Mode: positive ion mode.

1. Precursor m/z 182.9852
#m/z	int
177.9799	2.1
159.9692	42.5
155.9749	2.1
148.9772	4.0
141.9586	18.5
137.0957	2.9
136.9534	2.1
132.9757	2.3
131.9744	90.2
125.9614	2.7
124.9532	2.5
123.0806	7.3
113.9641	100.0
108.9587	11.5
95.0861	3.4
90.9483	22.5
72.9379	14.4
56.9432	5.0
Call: Reads as inorganic or metal-containing ion. RT = 0.0 min

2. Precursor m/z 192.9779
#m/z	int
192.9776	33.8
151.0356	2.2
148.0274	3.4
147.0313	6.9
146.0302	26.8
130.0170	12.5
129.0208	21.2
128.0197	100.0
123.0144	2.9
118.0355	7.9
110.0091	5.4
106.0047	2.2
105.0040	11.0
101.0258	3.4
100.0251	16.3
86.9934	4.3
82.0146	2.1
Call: Reads as inorganic or metal-containing ion. A better scan would help confirm this. RT = 0.9 min

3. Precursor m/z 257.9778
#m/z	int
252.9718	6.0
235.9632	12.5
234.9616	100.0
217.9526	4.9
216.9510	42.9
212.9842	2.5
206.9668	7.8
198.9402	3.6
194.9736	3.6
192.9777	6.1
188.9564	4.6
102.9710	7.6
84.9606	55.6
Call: Reads as inorganic or metal-containing ion. RT = 0.9 min

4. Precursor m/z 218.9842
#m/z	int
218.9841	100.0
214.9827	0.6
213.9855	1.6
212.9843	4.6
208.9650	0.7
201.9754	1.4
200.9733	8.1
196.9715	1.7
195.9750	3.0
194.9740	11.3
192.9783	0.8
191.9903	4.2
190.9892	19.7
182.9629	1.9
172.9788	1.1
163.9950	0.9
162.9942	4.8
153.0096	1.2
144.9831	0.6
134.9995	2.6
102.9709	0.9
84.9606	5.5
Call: Reads as inorganic or metal-containing ion. A better scan would help confirm this. RT = 0.9 min

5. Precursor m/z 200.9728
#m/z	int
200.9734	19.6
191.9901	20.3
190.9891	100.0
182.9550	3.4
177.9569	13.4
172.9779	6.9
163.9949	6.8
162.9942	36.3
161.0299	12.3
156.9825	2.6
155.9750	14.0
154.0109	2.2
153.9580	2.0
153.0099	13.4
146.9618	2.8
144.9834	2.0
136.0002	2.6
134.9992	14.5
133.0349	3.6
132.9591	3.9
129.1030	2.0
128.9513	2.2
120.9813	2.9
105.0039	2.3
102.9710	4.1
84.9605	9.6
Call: Best ion formula, uncertain: C9H3ClNaO2+. A better scan would help confirm this. Some main peaks are unassigned, so the spectrum may be mixed. RT = 0.9 min

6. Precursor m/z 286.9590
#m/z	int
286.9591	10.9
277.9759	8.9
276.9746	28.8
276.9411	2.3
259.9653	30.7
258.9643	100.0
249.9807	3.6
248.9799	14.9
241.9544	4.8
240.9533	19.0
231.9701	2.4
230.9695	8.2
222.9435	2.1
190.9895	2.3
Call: Reads as inorganic or metal-containing ion. RT = 0.9 min

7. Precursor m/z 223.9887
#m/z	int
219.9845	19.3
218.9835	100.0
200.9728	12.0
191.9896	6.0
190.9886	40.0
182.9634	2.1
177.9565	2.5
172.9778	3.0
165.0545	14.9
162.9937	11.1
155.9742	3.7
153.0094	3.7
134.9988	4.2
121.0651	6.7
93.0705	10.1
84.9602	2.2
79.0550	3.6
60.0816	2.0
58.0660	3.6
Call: Reads as metal adduct ion. RT = 0.9 min

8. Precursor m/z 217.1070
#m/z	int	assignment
217.1068	75.9	C10H17O5+ precursor
199.0963	7.0	C10H15O4+
194.9436	4.7
174.0840	6.0
173.0808	83.1	C8H13O4+
156.0737	6.4
155.0702	100.0	C8H11O3+
147.0655	2.3
129.0547	32.5	C6H9O3+
127.0755	6.4	C7H11O2+
113.0599	2.2
112.0479	2.5
111.0444	49.8	C6H7O2+
101.0602	15.5	C5H9O2+
89.0603	12.8	C4H9O2+
89.0240	2.9
87.0448	4.1	C4H7O2+
85.0654	4.1	C5H9O+
83.0861	2.5
83.0498	18.8	C5H7O+
55.0551	9.9	C4H7+
Call: [M+H]+ of C10H16O5; a weak lead is Lactone G (AA-DEG), O=C1CCCCC(=O)OCCOCCO1 or something close to it. RT = 0.4 min.
Possible structures for C10H16O5 [M+H]+ (probability): Lactone G (AA-DEG), O=C1CCCCC(=O)OCCOCCO1 42%; not listed 58%

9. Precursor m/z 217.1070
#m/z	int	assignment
217.1070	69.2	C10H17O5+ precursor
199.0964	7.7	C10H15O4+
194.9435	4.6
174.0844	5.3
173.0810	79.5	C8H13O4+
156.0740	6.5
155.0703	100.0	C8H11O3+
147.0652	2.8
129.0548	32.7	C6H9O3+
127.0756	4.7	C7H11O2+
113.0599	2.3
112.0476	2.8
111.0445	48.2	C6H7O2+
101.0603	15.5	C5H9O2+
89.0604	12.2	C4H9O2+
89.0240	3.4
87.0447	3.7
85.0656	3.4
83.0863	2.2
83.0499	17.3	C5H7O+
55.0551	9.1	C4H7+
Call: [M+H]+ of C10H16O5; a weak lead is Lactone G (AA-DEG), O=C1CCCCC(=O)OCCOCCO1 or something close to it. RT = 0.0 min.
Possible structures for C10H16O5 [M+H]+ (probability): Lactone G (AA-DEG), O=C1CCCCC(=O)OCCOCCO1 42%; not listed 58%

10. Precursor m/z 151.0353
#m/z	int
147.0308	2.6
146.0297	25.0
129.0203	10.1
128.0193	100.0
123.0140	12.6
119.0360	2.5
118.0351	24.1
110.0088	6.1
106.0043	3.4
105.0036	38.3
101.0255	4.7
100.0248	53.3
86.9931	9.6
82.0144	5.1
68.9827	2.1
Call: Reads as magnesium adduct ion (MgC5H7N2O2+). RT = 0.9 min

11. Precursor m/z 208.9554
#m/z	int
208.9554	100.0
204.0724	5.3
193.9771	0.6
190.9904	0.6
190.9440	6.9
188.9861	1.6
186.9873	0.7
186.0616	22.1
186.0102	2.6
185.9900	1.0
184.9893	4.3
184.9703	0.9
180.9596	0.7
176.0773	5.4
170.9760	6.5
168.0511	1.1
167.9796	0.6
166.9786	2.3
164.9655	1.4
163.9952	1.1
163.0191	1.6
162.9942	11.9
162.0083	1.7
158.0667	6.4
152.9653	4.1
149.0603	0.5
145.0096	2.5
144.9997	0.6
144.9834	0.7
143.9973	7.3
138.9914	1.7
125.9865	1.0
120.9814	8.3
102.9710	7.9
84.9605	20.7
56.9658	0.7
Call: Reads as calcium adduct ion (CaC7H4NO2Cl+). RT = 0.9 min

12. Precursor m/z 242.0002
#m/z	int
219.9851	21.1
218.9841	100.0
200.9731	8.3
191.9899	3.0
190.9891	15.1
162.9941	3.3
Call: Reads as inorganic or metal-containing ion. RT = 0.9 min

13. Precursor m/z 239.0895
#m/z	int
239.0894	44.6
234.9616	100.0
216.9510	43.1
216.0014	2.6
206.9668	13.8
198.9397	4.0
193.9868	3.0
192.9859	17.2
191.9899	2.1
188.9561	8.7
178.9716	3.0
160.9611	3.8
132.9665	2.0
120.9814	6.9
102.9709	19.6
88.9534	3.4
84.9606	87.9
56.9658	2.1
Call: Reads as inorganic or metal-containing ion. RT = 0.9 min

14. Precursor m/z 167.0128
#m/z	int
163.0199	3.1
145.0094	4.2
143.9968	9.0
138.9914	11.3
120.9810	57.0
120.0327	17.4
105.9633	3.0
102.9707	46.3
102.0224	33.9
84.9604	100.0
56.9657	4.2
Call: Reads as inorganic or metal-containing ion. RT = 0.9 min

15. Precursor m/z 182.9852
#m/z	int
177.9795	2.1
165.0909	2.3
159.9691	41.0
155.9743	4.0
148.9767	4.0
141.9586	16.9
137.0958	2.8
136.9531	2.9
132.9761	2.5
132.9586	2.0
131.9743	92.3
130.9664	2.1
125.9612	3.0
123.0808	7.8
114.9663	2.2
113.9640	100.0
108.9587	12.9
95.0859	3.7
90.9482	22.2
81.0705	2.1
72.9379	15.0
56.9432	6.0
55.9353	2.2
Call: Reads as inorganic or metal-containing ion. RT = 0.6 min

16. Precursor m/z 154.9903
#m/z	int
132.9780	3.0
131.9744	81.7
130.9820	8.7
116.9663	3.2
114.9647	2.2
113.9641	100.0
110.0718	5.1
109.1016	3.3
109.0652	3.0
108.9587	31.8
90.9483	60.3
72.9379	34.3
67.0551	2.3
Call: Reads as inorganic or metal-containing ion. RT = 0.1 min

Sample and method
Source given for the study: environmental samples
Sample: material: marine dissolved organic matter, PPL extract; method: laboratory 12; extract: PPL solid-phase extraction
Data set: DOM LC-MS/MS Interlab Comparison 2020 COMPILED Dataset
